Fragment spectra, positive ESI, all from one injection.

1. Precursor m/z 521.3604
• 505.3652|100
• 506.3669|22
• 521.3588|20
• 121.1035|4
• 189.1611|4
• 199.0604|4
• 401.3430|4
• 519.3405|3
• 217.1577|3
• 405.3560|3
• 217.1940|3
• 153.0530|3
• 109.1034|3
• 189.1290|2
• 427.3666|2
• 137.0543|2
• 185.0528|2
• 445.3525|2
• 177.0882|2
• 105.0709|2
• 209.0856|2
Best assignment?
Ion formula C32H50NaO4+; adduct and structure open. A better scan would help confirm this. Eluted at 8.7 min.

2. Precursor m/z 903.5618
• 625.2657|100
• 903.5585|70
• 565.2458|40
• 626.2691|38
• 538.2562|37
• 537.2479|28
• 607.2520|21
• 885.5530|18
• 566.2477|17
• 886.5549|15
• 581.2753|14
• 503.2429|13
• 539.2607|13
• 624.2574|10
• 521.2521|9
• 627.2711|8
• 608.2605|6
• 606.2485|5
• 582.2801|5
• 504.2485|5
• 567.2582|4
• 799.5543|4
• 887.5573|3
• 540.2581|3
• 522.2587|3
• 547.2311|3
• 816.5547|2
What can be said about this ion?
[M+H]+ of C55H74N4O7; a weak lead is C=Cc1c(C)c2cc3nc(c4c5nc(cc6[nH]c(cc1[nH]2)c(C)c6CC)C(C)=C5C(=O)OC4(O)C(=O)OC)C(CCC(=O)OCC=C(C)CCCC(C)CCCC(C)CCCC(C)C)C3C or something close to it. A better scan would help confirm this. (p = 0.57). Eluted at 8.4 min.
Possible structures for C55H74N4O7 [M+H]+ (probability): 57% C=Cc1c(C)c2cc3nc(c4c5nc(cc6[nH]c(cc1[nH]2)c(C)c6CC)C(C)=C5C(=O)OC4(O)C(=O)OC)C(CCC(=O)OCC=C(C)CCCC(C)CCCC(C)CCCC(C)C)C3C; 43% none of these
Peaks: 537.2479 C32H33N4O4+; 565.2458 C33H33N4O5+; 567.2582 C33H35N4O5+; 581.2753 C34H37N4O5+; 606.2485 C37H36NO7+; 607.2520 C35H35N4O6+; 625.2657 C35H37N4O7+; 885.5530 C55H73N4O6+ loss of H2O; 886.5549 C55H74N4O6+•; 903.5585 precursor

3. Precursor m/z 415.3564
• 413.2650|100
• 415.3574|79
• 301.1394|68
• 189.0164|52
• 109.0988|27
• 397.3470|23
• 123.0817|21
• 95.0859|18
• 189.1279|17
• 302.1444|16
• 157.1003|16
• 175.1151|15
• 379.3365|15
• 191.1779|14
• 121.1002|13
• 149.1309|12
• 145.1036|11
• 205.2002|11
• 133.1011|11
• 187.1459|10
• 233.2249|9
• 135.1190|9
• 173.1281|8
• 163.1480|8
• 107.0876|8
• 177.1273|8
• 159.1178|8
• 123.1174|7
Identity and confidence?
Likely formula C28H46O2 ([M+H]+, ion C28H47O2+). Some main peaks are unassigned, so the spectrum may be mixed. Eluted at 8.4 min.

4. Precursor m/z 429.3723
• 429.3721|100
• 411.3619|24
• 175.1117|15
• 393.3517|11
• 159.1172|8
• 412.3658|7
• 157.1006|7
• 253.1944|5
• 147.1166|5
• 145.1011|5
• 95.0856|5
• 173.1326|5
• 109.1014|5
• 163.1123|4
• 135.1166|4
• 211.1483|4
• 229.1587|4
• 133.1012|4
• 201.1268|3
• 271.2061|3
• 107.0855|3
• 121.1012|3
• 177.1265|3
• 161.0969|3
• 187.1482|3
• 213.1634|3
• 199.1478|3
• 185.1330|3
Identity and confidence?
[M+H]+ of C29H48O2; a weak lead is CCC(CCC(C)C1CCC2C3C(=O)C=C4CC(O)CCC4(C)C3CCC12C)C(C)C or something close to it. Likely class: Steroids and steroid derivatives. (p = 0.51). Eluted at 8.6 min.
Possible structures for C29H48O2 [M+H]+ (probability): 35% CCC(CCC(C)C1CCC2C3C(=O)C=C4CC(O)CCC4(C)C3CCC12C)C(C)C; 7% CCC(CCC(C)C1CCC2C3C(C=O)=C4CC(O)CCC4(C)C3CCC12C)C(C)C; 5% Stigmastane-3,6-dione, CCC(CCC(C)C1CCC2C3CC(=O)C4CC(=O)CCC4(C)C3CCC12C)C(C)C; 53% none of these
Peaks: 95.0856 C7H11+; 107.0855 C8H11+; 109.1014 C8H13+; 121.1012 C9H13+; 133.1012 C10H13+; 135.1166 C10H15+; 145.1011 C11H13+; 147.1166 C11H15+; 157.1006 C12H13+; 159.1172 C12H15+; 161.0969 C11H13O+; 163.1123 C11H15O+; 173.1326 C13H17+; 175.1117 C12H15O+; 177.1265 C12H17O+; 185.1330 C14H17+; 187.1482 C14H19+; 199.1478 C15H19+; 201.1268 C14H17O+; 211.1483 C16H19+; 213.1634 C16H21+; 229.1587 C16H21O+; 271.2061 C19H27O+; 393.3517 C29H45+ loss of 2 H2O; 411.3619 C29H47O+ loss of H2O; 429.3721 precursor

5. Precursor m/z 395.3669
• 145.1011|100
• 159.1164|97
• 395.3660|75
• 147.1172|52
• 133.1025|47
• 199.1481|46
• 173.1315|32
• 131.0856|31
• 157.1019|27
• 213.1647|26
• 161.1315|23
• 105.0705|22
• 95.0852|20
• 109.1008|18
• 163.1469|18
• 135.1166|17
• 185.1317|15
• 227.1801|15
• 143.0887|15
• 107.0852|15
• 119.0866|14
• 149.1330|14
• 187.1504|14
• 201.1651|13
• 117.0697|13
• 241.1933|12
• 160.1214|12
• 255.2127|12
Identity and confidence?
Tentative composition C29H47+. Likely class: Steroids and steroid derivatives. (p = 0.88). Eluted at 8.4 min.
Possible structures (probability): 19% Ikshusterol, CCC(CCC(C)C1CCC2C3C(O)C=C4CC(O)CCC4(C)C3CCC12C)C(C)C as [M+H-2H2O]+; 4% Stigmast-4-ene-3,6-diol, CCC(CCC(C)C1CCC2C3CC(O)C4=CC(O)CCC4(C)C3CCC12C)C(C)C as [M+H-2H2O]+; 4% CCC(CCC(C)C1CCC2C3C=CC4=CC=CCC4(C)C3CCC12C)C(C)C as [M+H]+; 73% none of these
Peaks: 95.0852 C7H11+; 105.0705 C8H9+; 107.0852 C8H11+; 109.1008 C8H13+; 117.0697 C9H9+; 131.0856 C10H11+; 135.1166 C10H15+; 145.1011 C11H13+; 147.1172 C11H15+; 149.1330 C11H17+; 157.1019 C12H13+; 159.1164 C12H15+; 161.1315 C12H17+; 173.1315 C13H17+; 185.1317 C14H17+; 199.1481 C15H19+; 227.1801 C17H23+; 395.3660 precursor

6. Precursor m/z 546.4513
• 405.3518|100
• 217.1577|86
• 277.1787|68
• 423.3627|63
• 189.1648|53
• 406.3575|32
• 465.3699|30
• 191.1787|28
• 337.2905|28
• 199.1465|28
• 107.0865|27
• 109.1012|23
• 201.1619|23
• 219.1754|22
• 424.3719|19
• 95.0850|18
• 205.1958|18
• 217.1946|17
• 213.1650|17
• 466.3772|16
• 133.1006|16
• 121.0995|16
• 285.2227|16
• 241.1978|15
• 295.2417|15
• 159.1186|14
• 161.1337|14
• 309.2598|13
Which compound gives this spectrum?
Likely formula C34H56O4 ([M+NH4]+, ion C34H60NO4+). Eluted at 8.7 min.

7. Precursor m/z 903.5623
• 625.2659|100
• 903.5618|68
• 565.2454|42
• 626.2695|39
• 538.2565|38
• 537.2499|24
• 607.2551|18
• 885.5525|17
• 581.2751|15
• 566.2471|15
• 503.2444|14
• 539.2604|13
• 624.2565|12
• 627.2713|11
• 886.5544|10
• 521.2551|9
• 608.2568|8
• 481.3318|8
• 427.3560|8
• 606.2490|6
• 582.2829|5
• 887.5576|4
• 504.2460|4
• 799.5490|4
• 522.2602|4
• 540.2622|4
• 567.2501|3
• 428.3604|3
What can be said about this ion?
[M+H]+ of C55H74N4O7; a weak lead is C=Cc1c(C)c2cc3nc(c4c5nc(cc6[nH]c(cc1[nH]2)c(C)c6CC)C(C)=C5C(=O)OC4(O)C(=O)OC)C(CCC(=O)OCC=C(C)CCCC(C)CCCC(C)CCCC(C)C)C3C or something close to it. A better scan would help confirm this. (p = 0.57). Eluted at 8.5 min.
Possible structures for C55H74N4O7 [M+H]+ (probability): 57% C=Cc1c(C)c2cc3nc(c4c5nc(cc6[nH]c(cc1[nH]2)c(C)c6CC)C(C)=C5C(=O)OC4(O)C(=O)OC)C(CCC(=O)OCC=C(C)CCCC(C)CCCC(C)CCCC(C)C)C3C; 43% none of these
Peaks: 427.3560 C29H47O2+; 537.2499 C32H33N4O4+; 565.2454 C33H33N4O5+; 581.2751 C34H37N4O5+; 582.2829 C36H40NO6+; 606.2490 C37H36NO7+; 607.2551 C35H35N4O6+; 624.2565 C35H36N4O7+•; 625.2659 C35H37N4O7+; 885.5525 C55H73N4O6+ loss of H2O; 903.5618 precursor

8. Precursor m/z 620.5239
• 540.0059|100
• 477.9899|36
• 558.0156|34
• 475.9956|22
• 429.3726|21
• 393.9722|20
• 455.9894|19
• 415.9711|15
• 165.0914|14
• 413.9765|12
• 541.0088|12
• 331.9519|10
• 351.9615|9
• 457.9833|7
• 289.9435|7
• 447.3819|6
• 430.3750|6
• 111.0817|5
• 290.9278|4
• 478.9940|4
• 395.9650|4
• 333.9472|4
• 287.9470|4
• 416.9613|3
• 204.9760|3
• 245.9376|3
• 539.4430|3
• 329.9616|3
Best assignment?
Tentative composition C38H70NO5+. Some main peaks are unassigned, so the spectrum may be mixed. Eluted at 8.9 min.

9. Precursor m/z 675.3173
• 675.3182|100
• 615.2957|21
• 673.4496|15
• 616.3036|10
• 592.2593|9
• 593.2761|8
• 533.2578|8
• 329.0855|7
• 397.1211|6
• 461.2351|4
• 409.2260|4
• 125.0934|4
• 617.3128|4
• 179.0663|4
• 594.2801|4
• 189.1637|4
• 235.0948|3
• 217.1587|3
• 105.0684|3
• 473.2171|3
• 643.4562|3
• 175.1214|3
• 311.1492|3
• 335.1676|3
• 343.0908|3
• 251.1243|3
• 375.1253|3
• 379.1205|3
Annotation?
Tentative composition C40H43N4O6+. A better scan would help confirm this. (p = 0.78). Eluted at 8.1 min.
Peaks: 179.0663 C5H11N2O5+; 189.1637 C14H21+; 217.1587 C15H21O+; 235.0948 C11H13N3O3+•; 251.1243 C9H19N2O6+; 335.1676 C25H21N+•; 343.0908 C17H15N2O6+; 397.1211 C29H17O2+; 409.2260 C28H29N2O+; 473.2171 C27H29N4O4+; 533.2578 C38H33N2O+; 592.2593 C39H34N3O3+ loss of CH9NO3; 593.2761 C35H37N4O5+ loss of C5H6O; 615.2957 C38H39N4O4+ loss of C2H4O2; 617.3128 C38H41N4O4+ loss of C2H2O2; 675.3182 precursor

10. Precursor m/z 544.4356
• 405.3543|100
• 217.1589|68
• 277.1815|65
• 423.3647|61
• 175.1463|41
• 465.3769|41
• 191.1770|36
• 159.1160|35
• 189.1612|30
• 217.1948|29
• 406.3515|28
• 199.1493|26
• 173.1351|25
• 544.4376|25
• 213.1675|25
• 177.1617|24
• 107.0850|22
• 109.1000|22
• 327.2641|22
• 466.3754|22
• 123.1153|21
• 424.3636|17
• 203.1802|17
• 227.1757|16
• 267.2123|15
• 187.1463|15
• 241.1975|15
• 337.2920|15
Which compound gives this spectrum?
Tentative composition C34H58NO4+. A better scan would help confirm this. Eluted at 8.7 min.

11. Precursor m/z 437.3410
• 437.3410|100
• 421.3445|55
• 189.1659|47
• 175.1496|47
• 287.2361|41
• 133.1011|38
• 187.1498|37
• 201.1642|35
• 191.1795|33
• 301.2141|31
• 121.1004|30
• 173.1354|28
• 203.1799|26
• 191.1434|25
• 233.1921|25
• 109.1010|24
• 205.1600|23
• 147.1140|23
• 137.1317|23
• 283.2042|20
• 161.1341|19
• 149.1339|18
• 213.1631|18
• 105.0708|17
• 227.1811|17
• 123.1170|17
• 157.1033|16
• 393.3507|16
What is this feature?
Ion formula C30H45O2+; adduct and structure open. Eluted at 8.3 min.

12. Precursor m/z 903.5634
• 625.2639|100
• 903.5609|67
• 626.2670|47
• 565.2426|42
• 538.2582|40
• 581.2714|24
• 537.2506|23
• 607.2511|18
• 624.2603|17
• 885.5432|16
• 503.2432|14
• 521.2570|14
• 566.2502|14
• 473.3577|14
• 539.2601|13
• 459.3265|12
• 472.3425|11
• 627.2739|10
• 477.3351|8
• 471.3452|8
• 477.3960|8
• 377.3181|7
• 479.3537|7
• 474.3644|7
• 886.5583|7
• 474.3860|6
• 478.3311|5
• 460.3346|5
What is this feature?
Likely formula C55H74N4O7 ([M+H]+, ion C55H75N4O7+). A better scan would help confirm this. (p = 0.74). Eluted at 8.1 min.
Peaks: 377.3181 C28H41+; 459.3265 C32H43O2+; 471.3452 C30H47O4+; 472.3425 C29H46NO4+; 473.3577 C25H49N2O6+; 477.3351 C32H45O3+; 477.3960 C31H49N4+; 478.3311 C31H44NO3+; 521.2570 C32H33N4O3+; 537.2506 C32H33N4O4+; 538.2582 C34H36NO5+; 565.2426 C33H33N4O5+; 566.2502 C33H34N4O5+•; 624.2603 C35H36N4O7+•; 625.2639 C35H37N4O7+; 903.5609 precursor

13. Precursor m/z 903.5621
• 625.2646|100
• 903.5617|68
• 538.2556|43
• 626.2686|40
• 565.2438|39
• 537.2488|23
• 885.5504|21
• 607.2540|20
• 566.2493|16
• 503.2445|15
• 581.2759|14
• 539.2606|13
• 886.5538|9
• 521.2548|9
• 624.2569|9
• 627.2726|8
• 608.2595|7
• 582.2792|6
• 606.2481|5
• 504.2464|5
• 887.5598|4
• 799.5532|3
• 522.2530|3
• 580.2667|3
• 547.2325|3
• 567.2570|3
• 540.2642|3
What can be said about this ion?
[M+H]+ of C55H74N4O7; a weak lead is C=Cc1c(C)c2cc3nc(c4c5nc(cc6[nH]c(cc1[nH]2)c(C)c6CC)C(C)=C5C(=O)OC4(O)C(=O)OC)C(CCC(=O)OCC=C(C)CCCC(C)CCCC(C)CCCC(C)C)C3C or something close to it. A better scan would help confirm this. (p = 0.57). Eluted at 8.5 min.
Possible structures for C55H74N4O7 [M+H]+ (probability): 57% C=Cc1c(C)c2cc3nc(c4c5nc(cc6[nH]c(cc1[nH]2)c(C)c6CC)C(C)=C5C(=O)OC4(O)C(=O)OC)C(CCC(=O)OCC=C(C)CCCC(C)CCCC(C)CCCC(C)C)C3C; 43% none of these
Peaks: 537.2488 C32H33N4O4+; 565.2438 C33H33N4O5+; 581.2759 C34H37N4O5+; 606.2481 C37H36NO7+; 607.2540 C35H35N4O6+; 625.2646 C35H37N4O7+; 885.5504 C55H73N4O6+ loss of H2O; 903.5617 precursor

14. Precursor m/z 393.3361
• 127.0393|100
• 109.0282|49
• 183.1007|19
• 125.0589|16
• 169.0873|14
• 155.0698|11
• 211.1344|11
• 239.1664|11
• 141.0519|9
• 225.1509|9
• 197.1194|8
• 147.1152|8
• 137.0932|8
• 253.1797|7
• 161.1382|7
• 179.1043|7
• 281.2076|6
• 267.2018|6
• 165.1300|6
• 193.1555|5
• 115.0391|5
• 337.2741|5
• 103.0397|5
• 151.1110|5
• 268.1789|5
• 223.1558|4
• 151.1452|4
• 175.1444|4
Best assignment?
Low-mass fragments fit 127.0393 C6H7O3+, 115.0391 C5H7O3+. Eluted at 8.8 min.

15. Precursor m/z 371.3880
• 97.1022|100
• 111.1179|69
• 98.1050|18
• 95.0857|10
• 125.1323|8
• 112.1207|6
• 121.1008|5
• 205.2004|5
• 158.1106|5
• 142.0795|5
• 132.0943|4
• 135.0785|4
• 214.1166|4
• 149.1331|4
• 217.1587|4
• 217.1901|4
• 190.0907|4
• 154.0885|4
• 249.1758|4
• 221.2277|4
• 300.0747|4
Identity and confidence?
Tentative composition C24H51O2+. A better scan would help confirm this. Eluted at 8.6 min.

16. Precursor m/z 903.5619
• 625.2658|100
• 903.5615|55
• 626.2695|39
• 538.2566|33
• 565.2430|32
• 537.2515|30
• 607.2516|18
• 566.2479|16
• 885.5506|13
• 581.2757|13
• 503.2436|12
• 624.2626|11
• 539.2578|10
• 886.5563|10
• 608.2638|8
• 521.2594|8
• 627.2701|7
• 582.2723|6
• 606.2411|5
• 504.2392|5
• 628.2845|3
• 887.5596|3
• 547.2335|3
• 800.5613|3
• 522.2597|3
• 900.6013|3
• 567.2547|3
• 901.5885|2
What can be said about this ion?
Likely formula C55H74N4O7 ([M+H]+, ion C55H75N4O7+). A better scan would help confirm this. (p = 0.74). Eluted at 8.2 min.
Peaks: 504.2392 C30H34NO6+; 537.2515 C32H33N4O4+; 565.2430 C33H33N4O5+; 581.2757 C34H37N4O5+; 607.2516 C35H35N4O6+; 608.2638 C37H38NO7+; 625.2658 C35H37N4O7+; 885.5506 C55H73N4O6+ loss of H2O; 886.5563 C55H74N4O6+•; 903.5615 precursor

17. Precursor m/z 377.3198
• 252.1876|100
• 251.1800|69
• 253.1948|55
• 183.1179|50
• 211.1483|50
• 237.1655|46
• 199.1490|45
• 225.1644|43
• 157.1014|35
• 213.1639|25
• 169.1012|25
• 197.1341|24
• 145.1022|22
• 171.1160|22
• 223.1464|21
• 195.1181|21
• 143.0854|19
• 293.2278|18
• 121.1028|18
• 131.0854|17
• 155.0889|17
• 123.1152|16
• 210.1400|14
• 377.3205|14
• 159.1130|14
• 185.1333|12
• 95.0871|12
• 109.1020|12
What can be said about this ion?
Tentative composition C28H41+. (p = 0.73). Eluted at 8.9 min.
Possible structures (probability): 8% CC(C)C(C)C=CC(C)C1CC=C2C3=C(CCC21C)C1(C)CCC(O)CC1=CC3 as [M+H-H2O]+; 7% CC(C)C(C)C=CC(C)C1CCC2C3=CC=C4C=CCCC4(C)C3=CCC21C as [M+H]+; 85% none of these
Peaks: 109.1020 C8H13+; 131.0854 C10H11+; 143.0854 C11H11+; 157.1014 C12H13+; 169.1012 C13H13+; 171.1160 C13H15+; 185.1333 C14H17+; 210.1400 C16H18+•; 211.1483 C16H19+; 213.1639 C16H21+; 225.1644 C17H21+; 251.1800 C19H23+; 252.1876 C19H24+•; 253.1948 C19H25+; 377.3205 precursor

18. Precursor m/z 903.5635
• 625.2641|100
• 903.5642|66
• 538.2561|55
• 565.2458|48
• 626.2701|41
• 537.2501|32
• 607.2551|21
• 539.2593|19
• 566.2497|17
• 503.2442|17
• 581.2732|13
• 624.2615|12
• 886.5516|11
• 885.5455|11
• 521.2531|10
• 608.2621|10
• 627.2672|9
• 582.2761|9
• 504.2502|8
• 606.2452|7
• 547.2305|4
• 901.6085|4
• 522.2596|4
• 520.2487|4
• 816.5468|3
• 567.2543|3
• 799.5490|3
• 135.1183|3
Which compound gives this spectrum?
Likely formula C55H74N4O7 ([M+H]+, ion C55H75N4O7+). A better scan would help confirm this. (p = 0.73). Eluted at 8.2 min.
Peaks: 537.2501 C32H33N4O4+; 565.2458 C33H33N4O5+; 581.2732 C34H37N4O5+; 606.2452 C37H36NO7+; 607.2551 C35H35N4O6+; 608.2621 C37H38NO7+; 625.2641 C35H37N4O7+; 903.5642 precursor

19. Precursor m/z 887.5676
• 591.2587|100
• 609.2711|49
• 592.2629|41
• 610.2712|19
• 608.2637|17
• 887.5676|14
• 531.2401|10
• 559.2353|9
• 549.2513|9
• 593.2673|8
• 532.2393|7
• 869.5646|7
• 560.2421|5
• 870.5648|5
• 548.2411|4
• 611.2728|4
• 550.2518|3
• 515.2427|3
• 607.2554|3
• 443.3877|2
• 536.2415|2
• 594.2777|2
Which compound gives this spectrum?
Tentative composition C55H75N4O6+. This spectrum alone may not be enough to confirm it. (p = 0.53). Eluted at 8.7 min.
Possible structures for C55H74N4O6 [M+H]+ (probability): 8% Bacteriochlorophyll B, CC=C1c2cc3[nH]c4c(c3C)C(=O)C(C(=O)OC)c4c3nc(cc4[nH]c(cc(n2)C1C)c(C(C)=O)c4C)C(C)C3CCC(=O)OCC=C(C)CCCC(C)CCCC(C)CCCC(C)C; 3% C=Cc1c2[nH]c(c1C)C=C1NC(=C3c4[nH]c(c(C)c4C(=O)C3C(=O)OC)C=c3[nH]c(c(C=O)c3CC)=C2)C(CCC(=O)OCC=C(C)CCCC(C)CCCC(C)CCCC(C)C)C1C; 89% none of these
Peaks: 531.2401 C33H31N4O3+; 548.2411 C35H34NO5+; 549.2513 C33H33N4O4+; 559.2353 C34H31N4O4+; 560.2421 C36H34NO5+; 591.2587 C35H35N4O5+; 608.2637 C35H36N4O6+•; 609.2711 C35H37N4O6+; 887.5676 precursor

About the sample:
Organism: Atta texana
MS platform: maXis
Extract: dichloromethane-methanol (2:1)
Material: fungus garden
Setting: fungus garden layer C
Method: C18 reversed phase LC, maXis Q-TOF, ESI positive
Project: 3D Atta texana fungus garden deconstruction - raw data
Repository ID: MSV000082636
